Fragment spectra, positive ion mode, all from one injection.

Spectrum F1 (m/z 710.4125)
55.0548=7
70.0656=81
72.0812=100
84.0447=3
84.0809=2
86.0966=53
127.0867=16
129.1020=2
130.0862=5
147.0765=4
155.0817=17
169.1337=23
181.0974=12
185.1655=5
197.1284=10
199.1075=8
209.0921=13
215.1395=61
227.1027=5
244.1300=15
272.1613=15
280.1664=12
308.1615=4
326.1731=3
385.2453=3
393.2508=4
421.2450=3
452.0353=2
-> [M+H]+ of C33H55N7O10; probably CC(C)CC(NC(=O)C(NC(=O)C1CCCN1C(=O)C(N)CCC(=O)O)C(C)C)C(=O)NCC(=O)N1CCCC1C(=O)NC(C(=O)O)C(C)C or a near isomer. Confidence 0.74. Retention time: 5.5 min.
Possible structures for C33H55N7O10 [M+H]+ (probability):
- CC(C)CC(NC(=O)C(NC(=O)C1CCCN1C(=O)C(N)CCC(=O)O)C(C)C)C(=O)NCC(=O)N1CCCC1C(=O)NC(C(=O)O)C(C)C 0.74
- something else 0.26
Assigned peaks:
- 55.0548 = C4H7+
- 70.0656 = C4H8N+
- 72.0812 = C4H10N+
- 86.0966 = C5H12N+
- 127.0867 = C6H11N2O+
- 130.0862 = C6H12NO2+
- 155.0817 = C7H11N2O2+
- 169.1337 = C9H17N2O+
- 181.0974 = C9H13N2O2+
- 185.1655 = C10H21N2O+
- 197.1284 = C10H17N2O2+
- 199.1075 = C9H15N2O3+
- 209.0921 = C10H13N2O3+
- 215.1395 = C10H19N2O3+
- 227.1027 = C10H15N2O4+
- 280.1664 = C14H22N3O3+
- 393.2508 = C20H33N4O4+

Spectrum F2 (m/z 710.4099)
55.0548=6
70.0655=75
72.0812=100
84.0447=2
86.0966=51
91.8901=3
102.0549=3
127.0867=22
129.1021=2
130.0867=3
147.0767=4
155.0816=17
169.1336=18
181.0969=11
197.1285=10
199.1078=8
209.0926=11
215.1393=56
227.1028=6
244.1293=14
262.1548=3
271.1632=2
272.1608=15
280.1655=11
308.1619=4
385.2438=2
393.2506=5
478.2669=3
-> [M+H]+ of C33H55N7O10; probably CC(C)CC(NC(=O)C(NC(=O)C1CCCN1C(=O)C(N)CCC(=O)O)C(C)C)C(=O)NCC(=O)N1CCCC1C(=O)NC(C(=O)O)C(C)C or a near isomer. Confidence 0.74. Retention time: 5.5 min.
Possible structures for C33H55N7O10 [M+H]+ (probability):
- CC(C)CC(NC(=O)C(NC(=O)C1CCCN1C(=O)C(N)CCC(=O)O)C(C)C)C(=O)NCC(=O)N1CCCC1C(=O)NC(C(=O)O)C(C)C 0.74
- something else 0.26
Assigned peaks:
- 55.0548 = C4H7+
- 70.0655 = C4H8N+
- 72.0812 = C4H10N+
- 86.0966 = C5H12N+
- 127.0867 = C6H11N2O+
- 147.0767 = C5H11N2O3+
- 155.0816 = C7H11N2O2+
- 169.1336 = C9H17N2O+
- 181.0969 = C9H13N2O2+
- 197.1285 = C10H17N2O2+
- 199.1078 = C9H15N2O3+
- 209.0926 = C10H13N2O3+
- 215.1393 = C10H19N2O3+
- 227.1028 = C10H15N2O4+
- 244.1293 = C10H18N3O4+
- 272.1608 = C12H22N3O4+
- 280.1655 = C14H22N3O3+
- 308.1619 = C16H18N7+
- 393.2506 = C20H33N4O4+

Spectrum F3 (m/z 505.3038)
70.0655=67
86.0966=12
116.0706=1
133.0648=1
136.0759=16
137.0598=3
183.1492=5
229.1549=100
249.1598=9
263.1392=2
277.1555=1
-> [M+H]+ of C26H40N4O6; a weak lead is CCC(C)C(NC(=O)C1CCCN1C(=O)C(NC(=O)C(N)Cc1ccc(O)cc1)C(C)CC)C(=O)O or something close to it. Confidence 0.53. Retention time: 5.5 min.
Assigned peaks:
- 70.0655 = C4H8N+
- 86.0966 = C5H12N+
- 136.0759 = C8H10NO+
- 183.1492 = C10H19N2O+
- 229.1549 = C11H21N2O3+
- 249.1598 = C14H21N2O2+

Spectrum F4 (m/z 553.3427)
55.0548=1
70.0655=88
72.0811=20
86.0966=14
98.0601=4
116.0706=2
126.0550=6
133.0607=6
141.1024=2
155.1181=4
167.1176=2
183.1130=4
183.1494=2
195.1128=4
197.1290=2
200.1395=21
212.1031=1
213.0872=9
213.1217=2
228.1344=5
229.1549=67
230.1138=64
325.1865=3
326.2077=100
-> Ranked ion formulas (unconfirmed): C28H49N4O5S+ (score 0.38, explains 98%). Low-mass fragments fit 126.0550 C6H8NO2+, 86.0966 C5H12N+, 72.0811 C4H10N+, 70.0655 C4H8N+. Possible markers: 70.0655 (proline immonium). Retention time: 5.5 min.

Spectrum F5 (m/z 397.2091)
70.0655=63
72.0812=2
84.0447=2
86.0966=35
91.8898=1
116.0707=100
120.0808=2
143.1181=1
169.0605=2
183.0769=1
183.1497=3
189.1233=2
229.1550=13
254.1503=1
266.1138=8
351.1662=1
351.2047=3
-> Ion C18H29N4O6+, likely [M+H]+ of C18H28N4O6; structure open. Class: Polypeptides. Confidence 0.86. Retention time: 5.5 min.
Possible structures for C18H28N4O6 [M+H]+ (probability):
- CC(C)CC(NC(=O)CNC(=O)C1CCC(=O)N1)C(=O)N1CCCC1C(=O)O (in silico) 0.14
- CCC(C)C(NC(=O)CNC(=O)C1CCC(=O)N1)C(=O)N1CCCC1C(=O)O (in silico) 0.06
- something else 0.80
Assigned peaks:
- 70.0655 = C4H8N+
- 86.0966 = C5H12N+
- 116.0707 = C5H10NO2+
- 229.1550 = C11H21N2O3+
- 266.1138 = C12H16N3O4+

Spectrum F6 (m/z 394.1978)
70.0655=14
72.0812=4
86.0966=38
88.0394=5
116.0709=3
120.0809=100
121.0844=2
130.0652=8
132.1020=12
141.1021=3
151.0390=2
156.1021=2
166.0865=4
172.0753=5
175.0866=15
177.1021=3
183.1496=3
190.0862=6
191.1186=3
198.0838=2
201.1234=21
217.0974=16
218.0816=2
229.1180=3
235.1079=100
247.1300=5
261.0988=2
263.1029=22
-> Ion C19H28N3O6+, likely [M+H]+ of C19H27N3O6; structure open. Class: Polypeptides. Confidence 0.98. Retention time: 5.5 min.
Possible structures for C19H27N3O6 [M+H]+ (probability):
- Asp-Phe-Leu, CC(C)CC(NC(=O)C(Cc1ccccc1)NC(=O)C(N)CC(=O)O)C(=O)O 0.30
- Asp-Phe-Ile, CCC(C)C(NC(=O)C(Cc1ccccc1)NC(=O)C(N)CC(=O)O)C(=O)O 0.18
- something else 0.52
Assigned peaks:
- 70.0655 = C4H8N+
- 72.0812 = C4H10N+
- 86.0966 = C5H12N+
- 88.0394 = C3H6NO2+
- 120.0809 = C8H10N+
- 130.0652 = C9H8N+
- 132.1020 = C6H14NO2+
- 166.0865 = C9H12NO2+
- 172.0753 = C11H10NO+
- 175.0866 = C10H11N2O+
- 190.0862 = C11H12NO2+
- 201.1234 = C9H17N2O3+
- 217.0974 = C12H13N2O2+
- 235.1079 = C12H15N2O3+
- 247.1300 = C10H19N2O5+
- 263.1029 = C13H15N2O4+

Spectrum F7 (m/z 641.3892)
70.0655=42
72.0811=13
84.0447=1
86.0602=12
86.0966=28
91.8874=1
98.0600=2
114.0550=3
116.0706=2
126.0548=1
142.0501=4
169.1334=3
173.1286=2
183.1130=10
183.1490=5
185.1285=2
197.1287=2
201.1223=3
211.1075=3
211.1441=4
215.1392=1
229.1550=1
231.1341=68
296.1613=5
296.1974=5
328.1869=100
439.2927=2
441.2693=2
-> Ion formula probably C30H53N6O9+. The call may need more than this one scan. Confidence 0.53. Retention time: 5.6 min.
Assigned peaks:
- 70.0655 = C4H8N+
- 72.0811 = C4H10N+
- 86.0602 = C4H8NO+
- 86.0966 = C5H12N+
- 183.1130 = C9H15N2O2+
- 183.1490 = C10H19N2O+
- 231.1341 = C10H19N2O4+
- 296.1613 = C14H22N3O4+
- 296.1974 = C15H26N3O3+
- 328.1869 = C15H26N3O5+

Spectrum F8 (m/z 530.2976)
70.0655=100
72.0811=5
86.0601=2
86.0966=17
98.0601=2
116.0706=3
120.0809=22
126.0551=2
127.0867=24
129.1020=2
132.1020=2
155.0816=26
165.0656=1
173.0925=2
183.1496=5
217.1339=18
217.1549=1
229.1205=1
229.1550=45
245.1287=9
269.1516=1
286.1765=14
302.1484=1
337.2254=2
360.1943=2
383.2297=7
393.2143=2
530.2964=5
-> [M+H]+ of C27H39N5O6; a weak lead is CCC(C)C(NC(=O)C1CCCN1C(=O)CNC(=O)C1CCCN1C(=O)C(N)Cc1ccccc1)C(=O)O or something close to it. Class: Polypeptides. Confidence 0.53. Retention time: 5.6 min.
Possible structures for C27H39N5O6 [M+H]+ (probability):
- CCC(C)C(NC(=O)C1CCCN1C(=O)CNC(=O)C1CCCN1C(=O)C(N)Cc1ccccc1)C(=O)O 0.40
- CC(C)CC(NC(=O)C1CCCN1C(=O)CNC(=O)C1CCCN1C(=O)C(N)Cc1ccccc1)C(=O)O (in silico) 0.04
- something else 0.56
Assigned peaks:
- 70.0655 = C4H8N+
- 72.0811 = C4H10N+
- 86.0966 = C5H12N+
- 120.0809 = C8H10N+
- 127.0867 = C6H11N2O+
- 155.0816 = C7H11N2O2+
- 183.1496 = C10H19N2O+
- 217.1339 = C13H17N2O+
- 229.1550 = C11H21N2O3+
- 245.1287 = C14H17N2O2+
- 286.1765 = C13H24N3O4+
- 383.2297 = C18H31N4O5+
- 530.2964 = C27H40N5O6+ (precursor)

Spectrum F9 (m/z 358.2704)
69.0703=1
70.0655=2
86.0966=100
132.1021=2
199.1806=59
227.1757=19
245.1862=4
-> Ion C18H36N3O4+, likely [M+H]+ of C18H35N3O4; structure open. Confidence 0.99. Retention time: 5.6 min.
Possible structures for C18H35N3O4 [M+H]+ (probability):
- Leu-leu-leu, CC(C)CC(N)C(=O)NC(CC(C)C)C(=O)NC(CC(C)C)C(=O)O 0.15
- Ile-Ile-Ile, CCC(C)C(N)C(=O)NC(C(=O)NC(C(=O)O)C(C)CC)C(C)CC 0.04
- something else 0.81
Assigned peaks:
- 86.0966 = C5H12N+
- 199.1806 = C11H23N2O+
- 227.1757 = C12H23N2O2+
- 245.1862 = C12H25N2O3+

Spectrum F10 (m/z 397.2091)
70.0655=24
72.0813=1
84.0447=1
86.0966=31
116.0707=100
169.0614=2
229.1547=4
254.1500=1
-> Ion C18H29N4O6+, likely [M+H]+ of C18H28N4O6; structure open. Class: Polypeptides. Confidence 0.87. Retention time: 5.6 min.
Possible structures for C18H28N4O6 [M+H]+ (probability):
- CC(C)CC(NC(=O)CNC(=O)C1CCC(=O)N1)C(=O)N1CCCC1C(=O)O (in silico) 0.14
- CCC(C)C(NC(=O)CNC(=O)C1CCC(=O)N1)C(=O)N1CCCC1C(=O)O (in silico) 0.06
- something else 0.80
Assigned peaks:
- 70.0655 = C4H8N+
- 86.0966 = C5H12N+
- 116.0707 = C5H10NO2+
- 229.1547 = C11H21N2O3+

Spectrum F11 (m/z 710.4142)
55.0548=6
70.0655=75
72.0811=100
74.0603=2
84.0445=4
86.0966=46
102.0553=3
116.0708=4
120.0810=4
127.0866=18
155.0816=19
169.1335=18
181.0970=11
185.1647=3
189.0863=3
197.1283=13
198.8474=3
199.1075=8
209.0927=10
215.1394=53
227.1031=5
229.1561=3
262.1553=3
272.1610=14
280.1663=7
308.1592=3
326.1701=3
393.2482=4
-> Low-mass fragments fit 169.1335 C9H17N2O+, 155.0816 C7H11N2O2+, 127.0866 C6H11N2O+, 86.0966 C5H12N+, 72.0811 C4H10N+, 70.0655 C4H8N+, 55.0548 C4H7+. Possible markers: 86.0966 (leucine or isoleucine immonium), 70.0655 (proline immonium). Retention time: 5.6 min.

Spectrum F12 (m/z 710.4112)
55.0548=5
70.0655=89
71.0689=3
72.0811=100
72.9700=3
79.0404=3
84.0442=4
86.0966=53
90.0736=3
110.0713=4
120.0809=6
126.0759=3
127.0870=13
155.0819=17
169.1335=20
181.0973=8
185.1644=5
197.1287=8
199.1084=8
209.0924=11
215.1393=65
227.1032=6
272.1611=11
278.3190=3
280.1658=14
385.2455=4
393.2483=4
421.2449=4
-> [M+H]+ of C33H55N7O10; probably CC(C)CC(NC(=O)C(NC(=O)C1CCCN1C(=O)C(N)CCC(=O)O)C(C)C)C(=O)NCC(=O)N1CCCC1C(=O)NC(C(=O)O)C(C)C or a near isomer. Confidence 0.74. Retention time: 5.6 min.
Possible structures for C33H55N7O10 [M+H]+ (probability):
- CC(C)CC(NC(=O)C(NC(=O)C1CCCN1C(=O)C(N)CCC(=O)O)C(C)C)C(=O)NCC(=O)N1CCCC1C(=O)NC(C(=O)O)C(C)C 0.74
- something else 0.26
Assigned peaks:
- 55.0548 = C4H7+
- 70.0655 = C4H8N+
- 72.0811 = C4H10N+
- 86.0966 = C5H12N+
- 120.0809 = C8H10N+
- 127.0870 = C6H11N2O+
- 155.0819 = C7H11N2O2+
- 169.1335 = C9H17N2O+
- 181.0973 = C9H13N2O2+
- 185.1644 = C10H21N2O+
- 197.1287 = C10H17N2O2+
- 199.1084 = C9H15N2O3+
- 209.0924 = C10H13N2O3+
- 215.1393 = C10H19N2O3+
- 227.1032 = C10H15N2O4+
- 272.1611 = C12H22N3O4+
- 280.1658 = C14H22N3O3+
- 385.2455 = C18H33N4O5+

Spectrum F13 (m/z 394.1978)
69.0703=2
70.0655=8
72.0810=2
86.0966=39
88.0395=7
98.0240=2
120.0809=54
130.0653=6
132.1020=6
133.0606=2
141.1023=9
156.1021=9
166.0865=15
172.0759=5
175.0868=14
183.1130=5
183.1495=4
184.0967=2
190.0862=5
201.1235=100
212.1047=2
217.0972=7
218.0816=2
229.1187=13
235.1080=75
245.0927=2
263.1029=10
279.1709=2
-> [M+H]+ of C19H27N3O6; a weak lead is Leu-Phe-Asp, CC(C)CC(N)C(=O)NC(Cc1ccccc1)C(=O)NC(CC(=O)O)C(=O)O or something close to it. Confidence 0.51. Retention time: 5.6 min.
Assigned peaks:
- 70.0655 = C4H8N+
- 86.0966 = C5H12N+
- 88.0395 = C3H6NO2+
- 120.0809 = C8H10N+
- 130.0653 = C9H8N+
- 132.1020 = C6H14NO2+
- 141.1023 = C7H13N2O+
- 156.1021 = C8H14NO2+
- 166.0865 = C9H12NO2+
- 172.0759 = C11H10NO+
- 175.0868 = C10H11N2O+
- 183.1130 = C9H15N2O2+
- 190.0862 = C11H12NO2+
- 201.1235 = C9H17N2O3+
- 217.0972 = C12H13N2O2+
- 229.1187 = C10H17N2O4+
- 235.1080 = C12H15N2O3+
- 263.1029 = C13H15N2O4+

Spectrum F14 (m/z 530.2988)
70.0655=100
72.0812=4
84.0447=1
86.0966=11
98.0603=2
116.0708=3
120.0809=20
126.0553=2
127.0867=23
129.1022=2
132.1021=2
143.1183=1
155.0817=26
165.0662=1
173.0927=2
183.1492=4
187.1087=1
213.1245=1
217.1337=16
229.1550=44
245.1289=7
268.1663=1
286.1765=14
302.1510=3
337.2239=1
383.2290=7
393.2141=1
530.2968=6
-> [M+H]+ of C27H39N5O6; a weak lead is CCC(C)C(NC(=O)C1CCCN1C(=O)CNC(=O)C1CCCN1C(=O)C(N)Cc1ccccc1)C(=O)O or something close to it. Class: Polypeptides. Confidence 0.53. Retention time: 5.7 min.
Possible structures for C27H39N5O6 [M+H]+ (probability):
- CCC(C)C(NC(=O)C1CCCN1C(=O)CNC(=O)C1CCCN1C(=O)C(N)Cc1ccccc1)C(=O)O 0.40
- CC(C)CC(NC(=O)C1CCCN1C(=O)CNC(=O)C1CCCN1C(=O)C(N)Cc1ccccc1)C(=O)O (in silico) 0.04
- something else 0.56
Assigned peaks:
- 70.0655 = C4H8N+
- 72.0812 = C4H10N+
- 86.0966 = C5H12N+
- 120.0809 = C8H10N+
- 127.0867 = C6H11N2O+
- 155.0817 = C7H11N2O2+
- 217.1337 = C13H17N2O+
- 229.1550 = C11H21N2O3+
- 245.1289 = C14H17N2O2+
- 286.1765 = C13H24N3O4+
- 383.2290 = C18H31N4O5+
- 530.2968 = C27H40N5O6+ (precursor)

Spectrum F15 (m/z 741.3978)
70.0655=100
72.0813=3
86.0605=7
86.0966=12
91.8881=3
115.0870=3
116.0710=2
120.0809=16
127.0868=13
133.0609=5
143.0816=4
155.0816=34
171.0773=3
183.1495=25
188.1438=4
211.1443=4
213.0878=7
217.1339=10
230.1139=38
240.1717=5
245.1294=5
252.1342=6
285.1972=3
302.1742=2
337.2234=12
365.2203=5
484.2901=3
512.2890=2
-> Low-mass fragments fit 155.0816 C7H11N2O2+, 127.0868 C6H11N2O+, 120.0809 C8H10N+, 86.0966 C5H12N+, 86.0605 C4H8NO+, 70.0655 C4H8N+. Possible markers: 120.0809 (phenylalanine immonium), 70.0655 (proline immonium). Retention time: 5.7 min.

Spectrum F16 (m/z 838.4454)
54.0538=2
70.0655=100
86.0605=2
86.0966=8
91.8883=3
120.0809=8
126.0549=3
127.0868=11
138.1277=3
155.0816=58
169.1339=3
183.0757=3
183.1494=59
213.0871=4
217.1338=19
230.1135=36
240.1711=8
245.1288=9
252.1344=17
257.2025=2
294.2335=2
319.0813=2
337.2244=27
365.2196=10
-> [M+H]+ of C41H59N9O10; a weak lead is CCC(C)C(NC(=O)C1CCCN1C(=O)CNC(=O)C1CCCN1C(=O)C(Cc1ccccc1)NC(=O)C1CCCN1)C(=O)N1CCCC1C(=O)NC(CC(N)=O)C(=O)O or something close to it. Class: Peptidomimetics. Confidence 0.51. Retention time: 5.7 min.
Possible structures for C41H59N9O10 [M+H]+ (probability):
- CCC(C)C(NC(=O)C1CCCN1C(=O)CNC(=O)C1CCCN1C(=O)C(Cc1ccccc1)NC(=O)C1CCCN1)C(=O)N1CCCC1C(=O)NC(CC(N)=O)C(=O)O 0.42
- CC(C)CC(NC(=O)C1CCCN1C(=O)CNC(=O)C1CCCN1C(=O)C(Cc1ccccc1)NC(=O)C1CCCN1)C(=O)N1CCCC1C(=O)NC(CC(N)=O)C(=O)O (in silico) 0.03
- something else 0.55
Assigned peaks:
- 70.0655 = C4H8N+
- 86.0966 = C5H12N+
- 120.0809 = C8H10N+
- 127.0868 = C6H11N2O+
- 155.0816 = C7H11N2O2+
- 183.1494 = C10H19N2O+
- 217.1338 = C13H17N2O+
- 230.1135 = C9H16N3O4+
- 240.1711 = C12H22N3O2+
- 245.1288 = C14H17N2O2+
- 252.1344 = C12H18N3O3+
- 337.2244 = C17H29N4O3+

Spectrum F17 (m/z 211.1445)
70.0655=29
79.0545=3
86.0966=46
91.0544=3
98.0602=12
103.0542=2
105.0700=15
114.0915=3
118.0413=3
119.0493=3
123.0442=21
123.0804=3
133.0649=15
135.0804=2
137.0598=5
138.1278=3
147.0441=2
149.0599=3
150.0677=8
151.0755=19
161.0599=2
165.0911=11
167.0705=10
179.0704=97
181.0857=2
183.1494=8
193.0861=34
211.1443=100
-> Composition C11H19N2O2+; not identified further. Confidence 0.99. Retention time: 5.7 min.
Assigned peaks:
- 70.0655 = C4H8N+
- 86.0966 = C5H12N+
- 98.0602 = C5H8NO+
- 105.0700 = C8H9+
- 123.0442 = C7H7O2+ loss of C4H12N2
- 133.0649 = C9H9O+ loss of C2H10N2O
- 137.0598 = C8H9O2+ loss of C3H10N2
- 151.0755 = C9H11O2+ loss of C2H8N2
- 165.0911 = C10H13O2+ loss of CH6N2
- 183.1494 = C10H19N2O+ loss of CO
- 211.1443 = C11H19N2O2+ (precursor)

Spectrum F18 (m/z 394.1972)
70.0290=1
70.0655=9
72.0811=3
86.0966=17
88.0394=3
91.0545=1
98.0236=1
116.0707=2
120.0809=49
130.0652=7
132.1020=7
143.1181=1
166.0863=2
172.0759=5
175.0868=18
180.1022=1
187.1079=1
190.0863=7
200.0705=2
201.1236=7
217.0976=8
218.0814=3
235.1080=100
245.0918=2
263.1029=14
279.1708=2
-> Ion C19H28N3O6+, likely [M+H]+ of C19H27N3O6; structure open. Class: Polypeptides. Confidence 1.00. Retention time: 5.7 min.
Possible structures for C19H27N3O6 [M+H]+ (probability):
- Asp-Phe-Leu, CC(C)CC(NC(=O)C(Cc1ccccc1)NC(=O)C(N)CC(=O)O)C(=O)O 0.30
- Asp-Phe-Ile, CCC(C)C(NC(=O)C(Cc1ccccc1)NC(=O)C(N)CC(=O)O)C(=O)O 0.18
- something else 0.52
Assigned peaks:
- 70.0655 = C4H8N+
- 86.0966 = C5H12N+
- 120.0809 = C8H10N+
- 130.0652 = C9H8N+
- 132.1020 = C6H14NO2+
- 172.0759 = C11H10NO+
- 175.0868 = C10H11N2O+
- 190.0863 = C11H12NO2+
- 201.1236 = C9H17N2O3+
- 217.0976 = C12H13N2O2+
- 235.1080 = C12H15N2O3+
- 263.1029 = C13H15N2O4+

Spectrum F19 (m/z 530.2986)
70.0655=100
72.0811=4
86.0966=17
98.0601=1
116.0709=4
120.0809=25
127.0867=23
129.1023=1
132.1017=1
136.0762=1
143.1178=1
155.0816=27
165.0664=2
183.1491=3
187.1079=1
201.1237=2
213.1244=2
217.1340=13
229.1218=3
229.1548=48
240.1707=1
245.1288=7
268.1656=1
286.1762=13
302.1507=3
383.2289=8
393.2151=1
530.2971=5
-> [M+H]+ of C27H39N5O6; a weak lead is CCC(C)C(NC(=O)C1CCCN1C(=O)CNC(=O)C1CCCN1C(=O)C(N)Cc1ccccc1)C(=O)O or something close to it. Class: Polypeptides. Confidence 0.53. Retention time: 5.8 min.
Possible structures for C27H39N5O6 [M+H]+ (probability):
- CCC(C)C(NC(=O)C1CCCN1C(=O)CNC(=O)C1CCCN1C(=O)C(N)Cc1ccccc1)C(=O)O 0.40
- CC(C)CC(NC(=O)C1CCCN1C(=O)CNC(=O)C1CCCN1C(=O)C(N)Cc1ccccc1)C(=O)O (in silico) 0.04
- something else 0.56
Assigned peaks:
- 70.0655 = C4H8N+
- 86.0966 = C5H12N+
- 120.0809 = C8H10N+
- 127.0867 = C6H11N2O+
- 155.0816 = C7H11N2O2+
- 217.1340 = C13H17N2O+
- 229.1548 = C11H21N2O3+
- 245.1288 = C14H17N2O2+
- 286.1762 = C13H24N3O4+
- 383.2289 = C18H31N4O5+
- 530.2971 = C27H40N5O6+ (precursor)

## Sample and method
Source: Bacteroides thetaiotaomicron
Instrument: Q Exactive
Method: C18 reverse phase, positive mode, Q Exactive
Time: 72 h
Treatment: Lettuce extract
Strain: VPI-5482
Medium: PSB
Extract: C18 SPE, methanol-water (1:1)
Dataset: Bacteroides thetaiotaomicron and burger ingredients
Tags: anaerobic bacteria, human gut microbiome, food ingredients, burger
